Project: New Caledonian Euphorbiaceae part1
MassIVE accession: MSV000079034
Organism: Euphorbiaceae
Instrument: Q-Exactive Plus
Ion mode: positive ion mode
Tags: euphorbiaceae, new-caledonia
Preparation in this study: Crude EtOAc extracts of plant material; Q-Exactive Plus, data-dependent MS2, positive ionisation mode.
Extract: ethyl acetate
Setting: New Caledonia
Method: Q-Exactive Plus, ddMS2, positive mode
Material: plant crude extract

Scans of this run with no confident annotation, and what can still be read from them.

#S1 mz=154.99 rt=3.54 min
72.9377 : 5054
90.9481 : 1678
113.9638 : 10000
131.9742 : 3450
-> Reads as inorganic or metal-containing ion.

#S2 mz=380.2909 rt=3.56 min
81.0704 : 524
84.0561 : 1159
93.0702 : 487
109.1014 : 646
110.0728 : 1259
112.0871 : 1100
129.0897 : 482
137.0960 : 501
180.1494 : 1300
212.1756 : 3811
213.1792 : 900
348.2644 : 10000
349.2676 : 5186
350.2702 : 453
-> Small ions: 137.0960 C9H13O+, 112.0871 C5H10N3+, 109.1014 C8H13+, 84.0561 C3H6N3+, 81.0704 C6H9+.

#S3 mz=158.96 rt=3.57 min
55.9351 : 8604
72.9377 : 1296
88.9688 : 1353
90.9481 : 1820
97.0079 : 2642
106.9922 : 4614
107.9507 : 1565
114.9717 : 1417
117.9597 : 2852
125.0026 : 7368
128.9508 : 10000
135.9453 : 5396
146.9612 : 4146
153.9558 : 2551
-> Reads as inorganic or metal-containing ion.

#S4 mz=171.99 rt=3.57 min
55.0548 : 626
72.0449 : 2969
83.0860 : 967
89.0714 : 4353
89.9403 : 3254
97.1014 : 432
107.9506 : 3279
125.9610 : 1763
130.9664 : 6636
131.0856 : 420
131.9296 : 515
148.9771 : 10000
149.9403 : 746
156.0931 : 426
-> Reads as inorganic or metal-containing ion.

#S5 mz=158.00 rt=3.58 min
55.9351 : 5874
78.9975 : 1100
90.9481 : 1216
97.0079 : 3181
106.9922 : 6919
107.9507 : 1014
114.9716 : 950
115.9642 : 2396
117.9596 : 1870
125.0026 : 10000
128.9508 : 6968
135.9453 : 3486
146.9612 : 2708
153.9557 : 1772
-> Reads as inorganic or metal-containing ion.

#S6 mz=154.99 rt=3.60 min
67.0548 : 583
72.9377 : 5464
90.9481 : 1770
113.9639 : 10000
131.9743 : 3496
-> Reads as inorganic or metal-containing ion.

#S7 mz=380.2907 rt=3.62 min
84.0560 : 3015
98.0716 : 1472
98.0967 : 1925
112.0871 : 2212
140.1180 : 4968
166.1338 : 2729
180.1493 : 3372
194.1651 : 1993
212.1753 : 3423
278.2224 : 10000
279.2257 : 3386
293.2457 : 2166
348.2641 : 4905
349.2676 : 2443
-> Small ions: 166.1338 C9H16N3+, 140.1180 C7H14N3+, 112.0871 C5H10N3+, 98.0967 C6H12N+, 98.0716 C4H8N3+, 84.0560 C3H6N3+.

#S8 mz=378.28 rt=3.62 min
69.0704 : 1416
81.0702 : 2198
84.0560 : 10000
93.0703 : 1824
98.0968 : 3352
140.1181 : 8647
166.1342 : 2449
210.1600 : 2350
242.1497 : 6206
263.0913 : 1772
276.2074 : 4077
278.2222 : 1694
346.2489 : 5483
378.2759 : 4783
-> Small ions: 166.1342 C9H16N3+, 140.1181 C7H14N3+, 98.0968 C6H12N+, 93.0703 C7H9+, 84.0560 C3H6N3+, 81.0702 C6H9+, 69.0704 C5H9+.
